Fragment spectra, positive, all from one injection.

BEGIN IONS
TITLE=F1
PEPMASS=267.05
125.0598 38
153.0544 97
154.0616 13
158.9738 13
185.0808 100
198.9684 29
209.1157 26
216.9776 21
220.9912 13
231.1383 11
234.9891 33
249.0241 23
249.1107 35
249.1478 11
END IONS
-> Low-mass fragments fit 153.0544 C8H9O3+, 125.0598 C7H9O2+. No confident formula. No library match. tR 1.4 min.

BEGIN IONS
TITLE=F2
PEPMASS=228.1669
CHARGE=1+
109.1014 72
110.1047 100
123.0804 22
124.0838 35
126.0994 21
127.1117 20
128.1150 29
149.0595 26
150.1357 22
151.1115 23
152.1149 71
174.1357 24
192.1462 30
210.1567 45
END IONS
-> Composition C13H23O3+; not identified further. What was isolated is the M+1 isotope of that ion. tR 2.5 min.

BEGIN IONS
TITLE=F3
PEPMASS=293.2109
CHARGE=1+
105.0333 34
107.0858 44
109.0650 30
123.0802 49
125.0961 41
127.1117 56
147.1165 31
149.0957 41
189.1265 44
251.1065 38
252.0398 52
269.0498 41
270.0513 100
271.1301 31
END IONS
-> Low-mass fragments fit 149.0957 C10H13O+, 147.1165 C11H15+, 127.1117 C8H15O+, 125.0961 C8H13O+, 123.0802 C8H11O+, 109.0650 C7H9O+, 107.0858 C8H11+. No confident formula. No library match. tR 2.6 min.

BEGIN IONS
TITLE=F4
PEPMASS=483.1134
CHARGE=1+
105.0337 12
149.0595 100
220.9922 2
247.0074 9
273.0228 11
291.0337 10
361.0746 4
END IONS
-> No confident formula. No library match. tR 2.8 min.

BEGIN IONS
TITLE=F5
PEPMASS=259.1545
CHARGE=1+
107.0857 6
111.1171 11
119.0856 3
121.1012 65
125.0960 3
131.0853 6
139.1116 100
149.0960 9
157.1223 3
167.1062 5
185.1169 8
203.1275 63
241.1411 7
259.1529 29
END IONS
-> Low-mass fragments fit 139.1116 C9H15O+, 111.1171 C8H15+, 107.0857 C8H11+. No confident formula. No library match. tR 3.0 min.

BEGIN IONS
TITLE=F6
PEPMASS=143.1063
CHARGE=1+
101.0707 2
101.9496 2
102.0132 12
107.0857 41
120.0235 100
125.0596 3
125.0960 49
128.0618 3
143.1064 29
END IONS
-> Low-mass fragments fit 125.0960 C8H13O+. No confident formula. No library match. tR 3.4 min.

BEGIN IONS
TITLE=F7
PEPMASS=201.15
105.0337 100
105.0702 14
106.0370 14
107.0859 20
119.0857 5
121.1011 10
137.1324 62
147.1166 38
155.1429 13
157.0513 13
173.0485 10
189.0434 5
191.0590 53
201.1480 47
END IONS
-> Low-mass fragments fit 155.1429 C10H19O+, 147.1166 C11H15+, 137.1324 C10H17+. No confident formula. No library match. tR 3.6 min.

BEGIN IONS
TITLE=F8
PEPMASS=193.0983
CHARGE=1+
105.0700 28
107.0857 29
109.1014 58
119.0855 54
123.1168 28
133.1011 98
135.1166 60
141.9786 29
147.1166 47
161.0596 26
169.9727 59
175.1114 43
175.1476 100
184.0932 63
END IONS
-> Low-mass fragments fit 119.0855 C9H11+, 109.1014 C8H13+, 107.0857 C8H11+, 105.0700 C8H9+. No confident formula. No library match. tR 4.4 min.

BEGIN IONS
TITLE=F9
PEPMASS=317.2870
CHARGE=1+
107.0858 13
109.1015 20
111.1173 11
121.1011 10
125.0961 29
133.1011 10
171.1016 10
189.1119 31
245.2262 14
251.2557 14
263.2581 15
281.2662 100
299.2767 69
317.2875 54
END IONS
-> Best ion formula, uncertain: C18H38NO3+. What was isolated is the M+1 isotope of that ion. tR 4.5 min.

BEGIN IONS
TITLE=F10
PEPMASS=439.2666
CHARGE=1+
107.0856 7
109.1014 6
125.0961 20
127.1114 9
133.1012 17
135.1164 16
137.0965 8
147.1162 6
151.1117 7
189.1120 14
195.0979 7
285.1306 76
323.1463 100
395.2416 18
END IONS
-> Low-mass fragments fit 151.1117 C10H15O+, 147.1162 C11H15+, 137.0965 C9H13O+, 135.1164 C10H15+, 133.1012 C10H13+, 125.0961 C8H13O+, 109.1014 C8H13+, 107.0856 C8H11+. No confident formula. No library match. tR 4.6 min.

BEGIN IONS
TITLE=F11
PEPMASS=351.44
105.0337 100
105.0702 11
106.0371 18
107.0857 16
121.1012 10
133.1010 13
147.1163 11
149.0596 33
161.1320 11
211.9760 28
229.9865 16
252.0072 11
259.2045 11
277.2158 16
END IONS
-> Low-mass fragments fit 147.1163 C11H15+, 133.1010 C10H13+, 107.0857 C8H11+, 105.0702 C8H9+. No confident formula. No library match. tR 4.8 min.

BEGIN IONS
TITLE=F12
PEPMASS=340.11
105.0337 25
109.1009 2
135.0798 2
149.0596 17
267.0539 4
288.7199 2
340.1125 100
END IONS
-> Low-mass fragments fit 109.1009 C8H13+. No confident formula. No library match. tR 4.9 min.

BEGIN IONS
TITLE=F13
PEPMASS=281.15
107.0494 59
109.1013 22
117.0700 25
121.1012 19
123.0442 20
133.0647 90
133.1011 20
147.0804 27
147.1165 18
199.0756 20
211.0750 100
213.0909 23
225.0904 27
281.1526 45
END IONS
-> Low-mass fragments fit 147.1165 C11H15+, 133.1011 C10H13+, 123.0442 C7H7O2+, 117.0700 C9H9+, 109.1013 C8H13+, 107.0494 C7H7O+. No confident formula. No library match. tR 5.2 min.

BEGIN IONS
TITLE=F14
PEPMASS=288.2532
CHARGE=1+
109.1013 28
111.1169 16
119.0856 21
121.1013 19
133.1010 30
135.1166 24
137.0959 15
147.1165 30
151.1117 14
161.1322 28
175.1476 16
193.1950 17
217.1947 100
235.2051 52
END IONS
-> Low-mass fragments fit 111.1169 C8H15+. No confident formula. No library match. tR 5.3 min.

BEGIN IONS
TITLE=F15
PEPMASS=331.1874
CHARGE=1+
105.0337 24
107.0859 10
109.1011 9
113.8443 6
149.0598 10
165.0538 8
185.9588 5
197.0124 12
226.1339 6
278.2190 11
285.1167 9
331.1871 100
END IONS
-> Low-mass fragments fit 109.1011 C8H13+, 107.0859 C8H11+. No confident formula. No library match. tR 5.3 min.

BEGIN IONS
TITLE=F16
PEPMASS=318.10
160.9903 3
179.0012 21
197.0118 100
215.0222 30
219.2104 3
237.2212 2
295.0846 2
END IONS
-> No confident formula. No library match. tR 5.3 min.

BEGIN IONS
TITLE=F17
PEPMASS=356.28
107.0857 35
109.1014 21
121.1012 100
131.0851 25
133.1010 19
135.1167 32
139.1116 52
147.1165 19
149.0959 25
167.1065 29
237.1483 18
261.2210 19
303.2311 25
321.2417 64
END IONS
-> Low-mass fragments fit 149.0959 C10H13O+, 147.1165 C11H15+, 139.1116 C9H15O+, 135.1167 C10H15+, 133.1010 C10H13+, 131.0851 C10H11+, 109.1014 C8H13+, 107.0857 C8H11+. No confident formula. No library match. tR 5.4 min.

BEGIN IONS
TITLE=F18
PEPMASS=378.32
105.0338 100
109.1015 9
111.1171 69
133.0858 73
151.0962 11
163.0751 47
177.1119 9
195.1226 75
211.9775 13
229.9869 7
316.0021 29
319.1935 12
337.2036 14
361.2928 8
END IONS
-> Low-mass fragments fit 133.0858 C6H13O3+, 111.1171 C8H15+, 109.1015 C8H13+. Possible markers: 133.0858 (polyethylene glycol unit). No confident formula. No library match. tR 5.5 min.

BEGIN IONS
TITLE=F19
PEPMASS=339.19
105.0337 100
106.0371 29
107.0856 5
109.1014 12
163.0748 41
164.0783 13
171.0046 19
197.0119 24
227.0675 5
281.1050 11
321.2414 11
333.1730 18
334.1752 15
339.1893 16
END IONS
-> Low-mass fragments fit 109.1014 C8H13+. No confident formula. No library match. tR 5.5 min.

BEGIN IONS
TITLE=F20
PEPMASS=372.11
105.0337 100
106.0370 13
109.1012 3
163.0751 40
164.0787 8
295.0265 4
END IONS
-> No confident formula. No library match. tR 5.5 min.

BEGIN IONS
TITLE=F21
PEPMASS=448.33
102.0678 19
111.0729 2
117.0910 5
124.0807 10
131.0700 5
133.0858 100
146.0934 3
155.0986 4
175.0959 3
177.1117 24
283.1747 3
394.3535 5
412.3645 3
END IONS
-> Low-mass fragments fit 133.0858 C6H13O3+, 131.0700 C6H11O3+, 117.0910 C6H13O2+. Possible markers: 133.0858 (polyethylene glycol unit). No confident formula. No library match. tR 6.0 min.

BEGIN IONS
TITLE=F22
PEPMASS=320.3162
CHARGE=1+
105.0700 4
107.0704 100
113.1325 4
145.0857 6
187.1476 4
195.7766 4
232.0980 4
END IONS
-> Low-mass fragments fit 107.0704 C4H11O3+. No confident formula. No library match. tR 6.3 min.

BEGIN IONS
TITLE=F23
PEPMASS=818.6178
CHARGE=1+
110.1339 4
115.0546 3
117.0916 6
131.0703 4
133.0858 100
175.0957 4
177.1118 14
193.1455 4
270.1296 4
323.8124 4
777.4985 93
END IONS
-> Low-mass fragments fit 133.0858 C6H13O3+, 117.0916 C6H13O2+. Possible markers: 133.0858 (polyethylene glycol unit). No confident formula. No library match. tR 6.3 min.

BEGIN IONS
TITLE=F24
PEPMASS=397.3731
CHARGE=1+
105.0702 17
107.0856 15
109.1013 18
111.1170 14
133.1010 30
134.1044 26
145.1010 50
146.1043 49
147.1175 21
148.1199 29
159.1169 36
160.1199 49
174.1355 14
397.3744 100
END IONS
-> Best ion formula, uncertain: C29H47+. What was isolated is the M+2 isotope of that ion. tR 6.4 min.

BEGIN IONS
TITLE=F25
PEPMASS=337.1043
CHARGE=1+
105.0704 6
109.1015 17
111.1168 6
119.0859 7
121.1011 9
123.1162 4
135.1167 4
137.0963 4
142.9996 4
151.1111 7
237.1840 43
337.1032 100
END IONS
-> Low-mass fragments fit 137.0963 C9H13O+, 135.1167 C10H15+, 123.1162 C9H15+, 119.0859 C9H11+, 111.1168 C8H15+, 109.1015 C8H13+, 105.0704 C8H9+. No confident formula. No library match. tR 6.7 min.

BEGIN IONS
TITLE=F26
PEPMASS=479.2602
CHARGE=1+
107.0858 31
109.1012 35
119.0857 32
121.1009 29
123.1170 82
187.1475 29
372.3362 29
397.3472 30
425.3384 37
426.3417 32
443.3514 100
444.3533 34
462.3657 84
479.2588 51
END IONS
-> Low-mass fragments fit 123.1170 C9H15+, 119.0857 C9H11+, 109.1012 C8H13+, 107.0858 C8H11+. No confident formula. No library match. tR 6.8 min.

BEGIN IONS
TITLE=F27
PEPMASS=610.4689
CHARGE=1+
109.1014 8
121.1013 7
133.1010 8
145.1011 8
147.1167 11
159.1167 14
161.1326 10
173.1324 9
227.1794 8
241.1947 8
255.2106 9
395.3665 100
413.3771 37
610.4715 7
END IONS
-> Low-mass fragments fit 173.1324 C13H17+, 161.1326 C12H17+, 159.1167 C12H15+, 147.1167 C11H15+, 145.1011 C11H13+, 133.1010 C10H13+, 109.1014 C8H13+. No confident formula. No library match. tR 7.0 min.

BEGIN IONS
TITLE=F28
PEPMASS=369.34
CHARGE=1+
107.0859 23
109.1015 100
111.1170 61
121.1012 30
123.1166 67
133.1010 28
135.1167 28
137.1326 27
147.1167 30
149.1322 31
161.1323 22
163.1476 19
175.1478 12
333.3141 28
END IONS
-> Low-mass fragments fit 163.1476 C12H19+, 161.1323 C12H17+, 149.1322 C11H17+, 147.1167 C11H15+, 137.1326 C10H17+, 135.1167 C10H15+, 133.1010 C10H13+, 123.1166 C9H15+, 111.1170 C8H15+, 109.1015 C8H13+, 107.0859 C8H11+. No confident formula. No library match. tR 7.2 min.

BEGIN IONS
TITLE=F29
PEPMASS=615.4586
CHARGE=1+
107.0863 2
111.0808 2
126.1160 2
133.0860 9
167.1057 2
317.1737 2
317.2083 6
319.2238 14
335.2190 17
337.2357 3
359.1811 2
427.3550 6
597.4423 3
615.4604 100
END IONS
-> Low-mass fragments fit 133.0860 C6H13O3+, 111.0808 C7H11O+. Possible markers: 133.0860 (polyethylene glycol unit). No confident formula. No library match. tR 7.5 min.

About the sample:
The study covers: Homo sapiens, Felis catus
Mass spectrometer: qExactive
Study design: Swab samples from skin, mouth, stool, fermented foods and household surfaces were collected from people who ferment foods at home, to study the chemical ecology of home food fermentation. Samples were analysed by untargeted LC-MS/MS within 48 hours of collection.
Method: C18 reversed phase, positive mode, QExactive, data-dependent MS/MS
Extract: 70% methanol swab extract
Study: Fermentation Festival Samples GNPS
